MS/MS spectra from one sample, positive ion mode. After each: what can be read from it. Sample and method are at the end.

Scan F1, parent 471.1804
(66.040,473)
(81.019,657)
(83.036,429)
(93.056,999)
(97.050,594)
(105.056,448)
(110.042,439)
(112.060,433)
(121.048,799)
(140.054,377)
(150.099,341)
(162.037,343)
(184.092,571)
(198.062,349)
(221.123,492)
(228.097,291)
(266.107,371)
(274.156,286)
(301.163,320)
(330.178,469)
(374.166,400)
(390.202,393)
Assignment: Composition C20H32NaO11+; not identified further. A better scan would help confirm this. RT = 1.7 min

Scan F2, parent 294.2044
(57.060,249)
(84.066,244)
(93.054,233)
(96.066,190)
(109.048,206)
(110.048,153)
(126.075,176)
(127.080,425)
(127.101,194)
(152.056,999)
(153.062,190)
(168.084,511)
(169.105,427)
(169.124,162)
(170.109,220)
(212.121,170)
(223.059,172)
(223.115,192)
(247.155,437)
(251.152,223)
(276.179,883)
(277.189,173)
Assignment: Ion formula probably C17H28NO3+. A better scan would help confirm this. Much of the strong signal is not assigned to this ion. RT = 1.7 min

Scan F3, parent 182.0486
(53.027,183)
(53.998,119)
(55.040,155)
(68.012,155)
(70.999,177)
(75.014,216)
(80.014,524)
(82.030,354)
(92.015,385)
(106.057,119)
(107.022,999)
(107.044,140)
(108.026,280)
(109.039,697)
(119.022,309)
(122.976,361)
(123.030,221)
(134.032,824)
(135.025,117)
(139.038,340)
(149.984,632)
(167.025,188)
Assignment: Ion formula probably C6H8N5S+. A better scan would help confirm this. Much of the strong signal is not assigned to this ion. RT = 1.7 min

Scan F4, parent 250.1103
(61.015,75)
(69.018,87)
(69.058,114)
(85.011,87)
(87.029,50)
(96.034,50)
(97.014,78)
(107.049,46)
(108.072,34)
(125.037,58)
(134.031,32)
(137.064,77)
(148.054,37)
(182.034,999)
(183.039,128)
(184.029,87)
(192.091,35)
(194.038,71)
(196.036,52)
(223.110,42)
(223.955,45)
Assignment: Composition C11H16N5S+; not identified further. A better scan would help confirm this. RT = 1.8 min

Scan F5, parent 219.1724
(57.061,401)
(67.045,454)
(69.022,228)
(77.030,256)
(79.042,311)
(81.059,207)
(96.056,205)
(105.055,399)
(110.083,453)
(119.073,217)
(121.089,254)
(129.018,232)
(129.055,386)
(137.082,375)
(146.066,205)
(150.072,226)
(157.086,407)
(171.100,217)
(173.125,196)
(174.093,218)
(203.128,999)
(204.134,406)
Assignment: Ion formula probably C15H23O+. A better scan would help confirm this. Much of the strong signal is not assigned to this ion. RT = 1.8 min

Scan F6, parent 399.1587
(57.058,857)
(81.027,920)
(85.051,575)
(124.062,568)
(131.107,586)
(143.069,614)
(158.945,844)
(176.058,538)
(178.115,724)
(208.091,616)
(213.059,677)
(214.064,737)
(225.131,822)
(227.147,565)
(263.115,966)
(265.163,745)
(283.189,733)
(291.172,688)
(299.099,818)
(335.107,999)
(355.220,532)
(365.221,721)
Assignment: Composition C17H28NaO9+; not identified further. A better scan would help confirm this. RT = 1.8 min

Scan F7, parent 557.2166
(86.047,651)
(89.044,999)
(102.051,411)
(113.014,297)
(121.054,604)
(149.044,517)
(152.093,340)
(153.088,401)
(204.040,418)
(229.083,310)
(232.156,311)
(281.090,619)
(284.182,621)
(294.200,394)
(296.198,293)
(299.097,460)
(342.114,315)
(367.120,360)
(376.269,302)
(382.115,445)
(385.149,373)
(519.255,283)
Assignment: Composition C24H38NaO13+; not identified further. A better scan would help confirm this. RT = 1.9 min

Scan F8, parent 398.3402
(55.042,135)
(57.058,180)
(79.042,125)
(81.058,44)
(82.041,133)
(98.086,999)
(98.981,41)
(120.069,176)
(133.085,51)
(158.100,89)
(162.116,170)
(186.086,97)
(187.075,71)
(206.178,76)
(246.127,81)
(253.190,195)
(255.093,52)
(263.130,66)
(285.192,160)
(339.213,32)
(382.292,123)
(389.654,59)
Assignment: Composition C27H44NO+; not identified further. A better scan would help confirm this. RT = 1.9 min

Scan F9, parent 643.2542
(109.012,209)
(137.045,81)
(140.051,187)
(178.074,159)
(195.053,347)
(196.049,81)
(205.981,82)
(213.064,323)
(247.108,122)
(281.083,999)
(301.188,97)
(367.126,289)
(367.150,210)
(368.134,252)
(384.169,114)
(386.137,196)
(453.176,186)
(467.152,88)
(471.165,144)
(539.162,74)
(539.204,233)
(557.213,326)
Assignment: Likely CC(O)CC(=O)OC(C)CC(=O)OC(C)CC(=O)OC(C)CC(=O)OC(C)CC(=O)OC(C)CC(=O)OC(C)CC(=O)O (C28H44O15, [M+Na]+). A better scan would help confirm this. RT = 2.0 min.
Peaks: m/z 557.213 C24H38NaO13+; m/z 539.204 C24H36NaO12+; m/z 467.152 C20H28NaO11+; m/z 367.126 C14H23O11+; m/z 137.045 C4H9O5+; m/z 109.012 C2H5O5+
Possible structures for C28H44O15 [M+Na]+ (probability): CC(O)CC(=O)OC(C)CC(=O)OC(C)CC(=O)OC(C)CC(=O)OC(C)CC(=O)OC(C)CC(=O)OC(C)CC(=O)O: 75%; none of these: 25%

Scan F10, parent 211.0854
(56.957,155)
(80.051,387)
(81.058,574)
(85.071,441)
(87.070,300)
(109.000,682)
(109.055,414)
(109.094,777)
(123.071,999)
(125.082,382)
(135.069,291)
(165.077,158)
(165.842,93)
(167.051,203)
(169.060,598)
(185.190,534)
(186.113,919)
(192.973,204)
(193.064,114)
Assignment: Ion formula probably C13H11N2O+. A better scan would help confirm this. RT = 2.0 min

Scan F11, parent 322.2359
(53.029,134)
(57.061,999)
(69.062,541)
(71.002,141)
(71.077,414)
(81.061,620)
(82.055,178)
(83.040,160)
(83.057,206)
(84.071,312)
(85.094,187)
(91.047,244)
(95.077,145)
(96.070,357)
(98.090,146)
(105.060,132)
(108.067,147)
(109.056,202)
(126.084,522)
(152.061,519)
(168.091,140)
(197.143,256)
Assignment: Ion formula probably C19H32NO3+. A better scan would help confirm this. Much of the strong signal is not assigned to this ion. RT = 2.0 min

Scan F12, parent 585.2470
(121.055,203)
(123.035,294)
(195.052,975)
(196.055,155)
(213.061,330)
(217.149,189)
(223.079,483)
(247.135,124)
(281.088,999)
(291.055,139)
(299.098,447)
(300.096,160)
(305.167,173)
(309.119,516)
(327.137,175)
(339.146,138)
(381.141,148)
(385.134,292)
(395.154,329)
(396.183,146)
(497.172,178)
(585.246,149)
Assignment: Ion C26H42NaO13+, likely [M+Na]+ of C26H42O13; structure open. A better scan would help confirm this. RT = 2.0 min.
Peaks: m/z 585.246 C26H42NaO13+ precursor; m/z 381.141 C15H25O11+; m/z 309.119 C12H21O9+; m/z 299.098 C10H19O10+; m/z 291.055 C7H15O12+; m/z 281.088 C10H17O9+; m/z 223.079 C8H15O7+; m/z 213.061 C6H13O8+
Possible structures for C26H42O13 [M+Na]+ (probability): CCOC(=O)CC(C)OC(=O)CC(C)OC(=O)CC(C)OC(=O)CC(C)OC(=O)CC(C)OC(=O)CC(C)O (in silico): 14%; none of these: 86%

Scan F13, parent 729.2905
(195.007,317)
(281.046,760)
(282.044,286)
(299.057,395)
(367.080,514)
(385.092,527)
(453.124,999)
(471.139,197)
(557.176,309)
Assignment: Ion C32H50NaO17+, likely [M+Na]+ of C32H50O17; structure open. A better scan would help confirm this. RT = 2.0 min.
Possible structures for C32H50O17 [M+Na]+ (probability): CC(O)CC(=O)OC(C)CC(=O)OC(C)CC(=O)OC(C)CC(=O)OC(C)CC(=O)OC(C)CC(=O)OC(C)CC(=O)OC(C)CC(=O)O (in silico): 17%; none of these: 83%

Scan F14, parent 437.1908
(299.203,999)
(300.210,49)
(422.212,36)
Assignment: Ion formula probably C24H30NaO6+. This ion alone may not settle the call. RT = 2.1 min

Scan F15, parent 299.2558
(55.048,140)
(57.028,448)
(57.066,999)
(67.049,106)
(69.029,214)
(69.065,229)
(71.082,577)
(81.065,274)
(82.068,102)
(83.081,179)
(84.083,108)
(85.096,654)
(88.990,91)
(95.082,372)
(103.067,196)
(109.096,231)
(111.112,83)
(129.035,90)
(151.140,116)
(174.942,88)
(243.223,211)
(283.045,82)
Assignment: Ion formula probably C18H35O3+. A better scan would help confirm this. Much of the strong signal is not assigned to this ion. RT = 2.1 min

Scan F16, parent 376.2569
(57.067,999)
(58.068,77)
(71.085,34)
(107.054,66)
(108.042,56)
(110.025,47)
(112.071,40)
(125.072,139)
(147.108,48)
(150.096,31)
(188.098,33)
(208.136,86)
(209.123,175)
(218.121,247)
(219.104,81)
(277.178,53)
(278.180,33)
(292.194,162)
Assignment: Ion formula probably C21H34N3O3+. A better scan would help confirm this. Much of the strong signal is not assigned to this ion. RT = 2.1 min

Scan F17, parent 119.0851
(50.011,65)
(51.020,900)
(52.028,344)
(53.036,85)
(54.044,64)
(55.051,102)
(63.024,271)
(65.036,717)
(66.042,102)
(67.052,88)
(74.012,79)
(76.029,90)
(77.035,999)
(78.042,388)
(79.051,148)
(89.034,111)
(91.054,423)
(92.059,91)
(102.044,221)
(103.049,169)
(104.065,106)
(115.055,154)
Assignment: Composition C9H11+; not identified further. A better scan would help confirm this. Much of the strong signal is not assigned to this ion. RT = 2.1 min

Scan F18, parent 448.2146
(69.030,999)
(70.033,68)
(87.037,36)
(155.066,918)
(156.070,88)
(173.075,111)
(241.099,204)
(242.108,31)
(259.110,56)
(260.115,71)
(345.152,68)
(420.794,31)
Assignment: Composition C20H34NO10+; not identified further. A better scan would help confirm this. Much of the strong signal is not assigned to this ion. RT = 2.2 min

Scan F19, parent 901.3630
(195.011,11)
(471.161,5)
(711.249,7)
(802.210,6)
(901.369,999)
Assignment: Likely CC(O)CC(=O)OC(C)CC(=O)OC(C)CC(=O)OC(C)CC(=O)OC(C)CC(=O)OC(C)CC(=O)OC(C)CC(=O)OC(C)CC(=O)OC(C)CC(=O)OC(C)CC(=O)O (C40H62O21, [M+Na]+). Likely class: Carboxylic acids and derivatives. A better scan would help confirm this. RT = 2.2 min.
Peaks: m/z 901.369 C40H62NaO21+ precursor; m/z 711.249 C31H44NaO17+
Possible structures for C40H62O21 [M+Na]+ (probability): CC(O)CC(=O)OC(C)CC(=O)OC(C)CC(=O)OC(C)CC(=O)OC(C)CC(=O)OC(C)CC(=O)OC(C)CC(=O)OC(C)CC(=O)OC(C)CC(=O)OC(C)CC(=O)O: 71%; none of these: 29%

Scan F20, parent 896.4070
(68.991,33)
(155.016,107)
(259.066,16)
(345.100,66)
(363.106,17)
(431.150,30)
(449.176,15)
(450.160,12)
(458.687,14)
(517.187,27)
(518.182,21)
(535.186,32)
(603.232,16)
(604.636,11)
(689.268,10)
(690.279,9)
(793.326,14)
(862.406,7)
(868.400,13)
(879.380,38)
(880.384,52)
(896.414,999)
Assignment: Composition C40H66NO21+; not identified further. A better scan would help confirm this. RT = 2.2 min.
Peaks: m/z 896.414 C40H66NO21+ precursor; m/z 880.384 C39H62NO21+; m/z 879.380 C40H63O21+; m/z 793.326 C39H53O17+; m/z 690.279 C27H48NO19+; m/z 689.268 C31H45O17+; m/z 535.186 C19H35O17+; m/z 518.182 C22H32NO13+; m/z 517.187 C23H33O13+; m/z 450.160 C18H28NO12+; m/z 363.106 C18H19O8+; m/z 345.100 C11H21O12+; m/z 259.066 C7H15O10+

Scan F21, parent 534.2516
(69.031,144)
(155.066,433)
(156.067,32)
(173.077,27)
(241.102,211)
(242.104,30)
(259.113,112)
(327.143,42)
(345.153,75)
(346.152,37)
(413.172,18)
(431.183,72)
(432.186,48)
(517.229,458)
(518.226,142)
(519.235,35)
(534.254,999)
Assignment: Composition C24H40NO12+; not identified further. A better scan would help confirm this. RT = 2.2 min.
Peaks: m/z 534.254 C24H40NO12+ precursor; m/z 518.226 C23H36NO12+; m/z 517.229 C24H37O12+; m/z 432.186 C19H30NO10+; m/z 346.152 C15H24NO8+; m/z 345.153 C16H25O8+; m/z 327.143 C16H23O7+; m/z 259.113 C19H15O+; m/z 241.102 C19H13+

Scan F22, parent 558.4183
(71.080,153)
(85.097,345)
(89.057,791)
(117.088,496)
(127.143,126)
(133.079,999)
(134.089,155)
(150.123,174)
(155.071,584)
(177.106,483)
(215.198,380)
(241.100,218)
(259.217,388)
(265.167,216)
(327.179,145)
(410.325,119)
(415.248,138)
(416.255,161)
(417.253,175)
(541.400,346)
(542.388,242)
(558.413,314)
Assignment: Composition C27H60NO10+; not identified further. A better scan would help confirm this. Much of the strong signal is not assigned to this ion. RT = 2.2 min

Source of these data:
Organism: Antarctic bacteria
MS platform: Agilent QTOF
Sample: treatment: sodium nitroprusside (SNP); medium: GYA
Project: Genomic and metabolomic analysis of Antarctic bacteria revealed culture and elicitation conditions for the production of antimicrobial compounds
